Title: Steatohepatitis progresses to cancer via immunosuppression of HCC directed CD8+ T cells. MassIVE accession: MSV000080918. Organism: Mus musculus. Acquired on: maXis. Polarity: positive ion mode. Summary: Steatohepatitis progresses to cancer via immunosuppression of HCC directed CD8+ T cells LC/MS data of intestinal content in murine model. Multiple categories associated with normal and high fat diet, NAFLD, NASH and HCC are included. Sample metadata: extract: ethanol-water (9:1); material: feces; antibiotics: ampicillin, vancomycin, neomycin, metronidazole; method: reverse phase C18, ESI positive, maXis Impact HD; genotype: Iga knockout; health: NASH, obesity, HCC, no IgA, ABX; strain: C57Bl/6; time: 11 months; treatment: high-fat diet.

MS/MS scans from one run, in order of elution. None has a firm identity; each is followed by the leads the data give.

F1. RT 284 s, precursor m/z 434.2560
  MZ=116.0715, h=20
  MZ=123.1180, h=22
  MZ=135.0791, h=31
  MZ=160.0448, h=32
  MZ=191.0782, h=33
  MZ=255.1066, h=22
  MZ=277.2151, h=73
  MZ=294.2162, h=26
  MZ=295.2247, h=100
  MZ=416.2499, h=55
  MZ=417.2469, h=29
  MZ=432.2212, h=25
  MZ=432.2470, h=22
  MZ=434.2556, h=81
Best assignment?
Small ions: 123.1180 C9H15+, 116.0715 C5H10NO2+.

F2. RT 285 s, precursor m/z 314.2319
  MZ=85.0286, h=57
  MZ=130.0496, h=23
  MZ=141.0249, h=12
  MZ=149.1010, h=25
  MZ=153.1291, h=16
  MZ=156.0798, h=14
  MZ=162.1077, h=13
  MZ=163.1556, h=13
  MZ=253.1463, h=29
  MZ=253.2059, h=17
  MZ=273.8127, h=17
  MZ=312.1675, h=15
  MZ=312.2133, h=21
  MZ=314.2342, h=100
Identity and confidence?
Best ion formula, uncertain: C17H32NO4+. This scan alone may not settle the call. Much of the strong signal is not assigned to this ion.

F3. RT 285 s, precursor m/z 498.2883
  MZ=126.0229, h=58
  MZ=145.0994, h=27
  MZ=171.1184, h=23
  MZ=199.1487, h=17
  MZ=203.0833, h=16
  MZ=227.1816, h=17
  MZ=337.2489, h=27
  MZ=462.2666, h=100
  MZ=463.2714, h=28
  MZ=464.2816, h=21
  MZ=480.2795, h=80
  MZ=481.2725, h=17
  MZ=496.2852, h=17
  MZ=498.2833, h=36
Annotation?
Tentatively Taurocholic acid, CC(CCC(=O)NCCS(=O)(=O)O)C1CCC2C3C(O)CC4CC(O)CCC4(C)C3CC(O)C12C or a related isomer (C26H45NO7S, [M+H-H2O]+).
Fragment ions: 498.2833 = precursor | 480.2795 = C26H42NO5S+ (H2O lost) | 462.2666 = C26H40NO4S+ (2 H2O lost) | 337.2489 = C24H33O+ (C2H11NO5S lost) | 203.0833 = C16H11+ | 199.1487 = C15H19+ | 145.0994 = C11H13+ | 126.0229 = C2H8NO3S+

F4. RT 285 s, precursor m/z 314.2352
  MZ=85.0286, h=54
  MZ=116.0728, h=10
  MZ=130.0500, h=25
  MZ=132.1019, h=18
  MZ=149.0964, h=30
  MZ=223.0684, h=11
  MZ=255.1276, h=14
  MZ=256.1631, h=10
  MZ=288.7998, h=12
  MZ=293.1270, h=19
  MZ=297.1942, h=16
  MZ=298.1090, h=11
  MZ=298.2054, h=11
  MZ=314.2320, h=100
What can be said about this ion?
Best ion formula, uncertain: C17H32NO4+. This scan alone may not settle the call.

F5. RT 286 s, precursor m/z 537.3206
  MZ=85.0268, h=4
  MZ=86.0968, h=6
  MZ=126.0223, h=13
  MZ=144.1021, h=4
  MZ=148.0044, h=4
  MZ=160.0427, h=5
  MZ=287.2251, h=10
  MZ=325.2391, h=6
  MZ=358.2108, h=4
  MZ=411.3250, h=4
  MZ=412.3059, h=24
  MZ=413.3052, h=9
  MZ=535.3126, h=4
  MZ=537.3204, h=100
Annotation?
Ion C25H49N2O8S+, likely [M+H]+ of C25H48N2O8S; structure open. This scan alone may not settle the call.
Possible structures for C25H48N2O8S [M+H]+ (probability): C[N+](C)(C)CC(CC(=O)[O-])OC(=O)CCCCCCCCCCCCCCC(=O)NCCS(=O)(=O)O (in silico), p=18% | something else, p=82%
Fragment ions: 537.3204 = precursor | 412.3059 = C23H42NO5+ (C2H7NO3S lost) | 411.3250 = C23H43N2O4+ (C2H6O4S lost) | 325.2391 = C19H33O4+ | 160.0427 = C6H10NO2S+ | 144.1021 = C7H14NO2+ | 126.0223 = C2H8NO3S+ | 86.0968 = C5H12N+ | 85.0268 = C4H5O2+

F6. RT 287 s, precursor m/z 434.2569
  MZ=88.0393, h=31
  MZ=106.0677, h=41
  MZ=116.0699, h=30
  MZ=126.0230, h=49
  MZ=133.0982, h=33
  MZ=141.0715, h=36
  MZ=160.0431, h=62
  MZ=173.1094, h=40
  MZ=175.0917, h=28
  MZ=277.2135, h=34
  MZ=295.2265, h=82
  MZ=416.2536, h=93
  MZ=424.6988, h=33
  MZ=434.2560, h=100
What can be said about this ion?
Small ions: 116.0699 C5H10NO2+, 88.0393 C3H6NO2+.

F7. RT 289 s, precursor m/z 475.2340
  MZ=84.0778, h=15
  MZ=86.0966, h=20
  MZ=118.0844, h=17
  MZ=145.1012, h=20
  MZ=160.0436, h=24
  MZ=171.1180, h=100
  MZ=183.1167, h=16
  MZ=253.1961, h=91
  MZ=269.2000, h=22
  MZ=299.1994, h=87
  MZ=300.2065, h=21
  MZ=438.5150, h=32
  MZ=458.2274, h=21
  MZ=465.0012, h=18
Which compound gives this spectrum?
Losses from the precursor: C6H8O6 to 299.1994. Small ions: 86.0966 C5H12N+. Possible markers: 86.0966 (leucine or isoleucine immonium). Formula candidates: C27H31N4O4+, score 0.15.

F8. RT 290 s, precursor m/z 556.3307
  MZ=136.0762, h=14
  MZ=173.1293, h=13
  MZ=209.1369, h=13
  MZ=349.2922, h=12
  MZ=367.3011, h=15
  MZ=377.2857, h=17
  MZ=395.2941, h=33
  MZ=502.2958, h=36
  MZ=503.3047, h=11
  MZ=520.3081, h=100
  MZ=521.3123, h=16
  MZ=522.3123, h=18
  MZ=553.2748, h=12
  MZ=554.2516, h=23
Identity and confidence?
Best ion formula, uncertain: C29H50NO7S+. Class: Steroids and steroid derivatives.
Fragment ions: 520.3081 = C29H46NO5S+ (2 H2O lost) | 503.3047 = C26H47O7S+ (C3H3N lost) | 502.2958 = C29H44NO4S+ (3 H2O lost) | 136.0762 = C8H10NO+

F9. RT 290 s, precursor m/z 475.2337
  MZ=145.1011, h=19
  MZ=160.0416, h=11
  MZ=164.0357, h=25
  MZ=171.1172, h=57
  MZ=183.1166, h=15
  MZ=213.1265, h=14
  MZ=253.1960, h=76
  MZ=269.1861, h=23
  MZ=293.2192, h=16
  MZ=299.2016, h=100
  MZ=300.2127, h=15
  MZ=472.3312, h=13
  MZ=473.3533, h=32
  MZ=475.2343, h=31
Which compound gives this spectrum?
Best ion formula, uncertain: C26H35O8+.
Fragment ions: 475.2343 = precursor | 299.2016 = C20H27O2+ (C6H8O6 lost) | 253.1960 = C19H25+ | 213.1265 = C15H17O+ | 183.1166 = C14H15+ | 171.1172 = C13H15+ | 145.1011 = C11H13+

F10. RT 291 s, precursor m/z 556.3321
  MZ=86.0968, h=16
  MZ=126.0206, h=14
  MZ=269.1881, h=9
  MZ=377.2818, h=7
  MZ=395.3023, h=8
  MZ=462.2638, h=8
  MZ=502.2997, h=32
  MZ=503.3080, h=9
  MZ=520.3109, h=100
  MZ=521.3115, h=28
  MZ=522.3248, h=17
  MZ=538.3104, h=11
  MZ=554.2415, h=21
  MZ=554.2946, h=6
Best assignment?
Best ion formula, uncertain: C29H50NO7S+. This scan alone may not settle the call.
Fragment ions: 520.3109 = C29H46NO5S+ (2 H2O lost) | 503.3080 = C26H47O7S+ (C3H3N lost) | 502.2997 = C29H44NO4S+ (3 H2O lost) | 395.3023 = C20H43O7+ (C9H7NS lost) | 377.2818 = C27H37O+ (C2H13NO6S lost) | 269.1881 = C19H25O+ | 126.0206 = C2H8NO3S+ | 86.0968 = C5H12N+

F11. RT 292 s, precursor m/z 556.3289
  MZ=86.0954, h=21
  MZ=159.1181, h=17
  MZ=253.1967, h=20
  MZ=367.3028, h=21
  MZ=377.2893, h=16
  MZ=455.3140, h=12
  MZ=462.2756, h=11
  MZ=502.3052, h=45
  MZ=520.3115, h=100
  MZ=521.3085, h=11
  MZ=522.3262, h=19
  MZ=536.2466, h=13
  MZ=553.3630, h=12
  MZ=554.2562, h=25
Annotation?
Best ion formula, uncertain: C29H50NO7S+. This scan alone may not settle the call.
Fragment ions: 520.3115 = C29H46NO5S+ (2 H2O lost) | 159.1181 = C12H15+ | 86.0954 = C5H12N+

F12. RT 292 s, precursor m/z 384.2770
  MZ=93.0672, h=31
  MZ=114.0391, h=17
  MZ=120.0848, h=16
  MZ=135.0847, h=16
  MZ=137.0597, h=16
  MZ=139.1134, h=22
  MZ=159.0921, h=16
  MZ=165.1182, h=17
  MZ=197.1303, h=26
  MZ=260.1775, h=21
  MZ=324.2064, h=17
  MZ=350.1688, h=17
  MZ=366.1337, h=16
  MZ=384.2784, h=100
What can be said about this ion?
Best ion formula, uncertain: C21H38NO5+. This scan alone may not settle the call. Much of the strong signal is not assigned to this ion.

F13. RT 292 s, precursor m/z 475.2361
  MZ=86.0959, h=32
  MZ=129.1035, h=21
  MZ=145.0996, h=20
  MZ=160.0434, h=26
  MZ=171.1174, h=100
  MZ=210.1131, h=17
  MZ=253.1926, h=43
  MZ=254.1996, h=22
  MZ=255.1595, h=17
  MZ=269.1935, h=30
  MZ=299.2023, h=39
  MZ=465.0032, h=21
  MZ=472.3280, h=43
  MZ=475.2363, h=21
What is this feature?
Losses from the precursor: C6H8O6 to 299.2023. Small ions: 86.0959 C5H12N+. Possible markers: 86.0959 (leucine or isoleucine immonium).

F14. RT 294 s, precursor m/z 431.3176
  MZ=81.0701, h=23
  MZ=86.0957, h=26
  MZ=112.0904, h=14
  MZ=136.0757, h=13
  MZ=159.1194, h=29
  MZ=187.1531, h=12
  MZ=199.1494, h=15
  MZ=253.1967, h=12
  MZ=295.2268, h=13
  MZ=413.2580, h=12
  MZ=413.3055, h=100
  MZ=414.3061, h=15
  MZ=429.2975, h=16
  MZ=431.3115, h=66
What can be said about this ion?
Losses from the precursor: H2O to 413.3055. Small ions: 86.0957 C5H12N+, 81.0701 C6H9+. Possible markers: 86.0957 (leucine or isoleucine immonium).

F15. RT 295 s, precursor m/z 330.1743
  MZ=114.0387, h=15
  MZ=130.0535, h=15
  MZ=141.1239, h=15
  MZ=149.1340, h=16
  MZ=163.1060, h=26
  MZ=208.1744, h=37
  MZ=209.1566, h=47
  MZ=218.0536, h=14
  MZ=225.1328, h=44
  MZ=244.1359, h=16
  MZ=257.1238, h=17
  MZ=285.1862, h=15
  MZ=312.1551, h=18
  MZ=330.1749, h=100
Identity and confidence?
Best ion formula, uncertain: C16H28NO4S+. This scan alone may not settle the call.
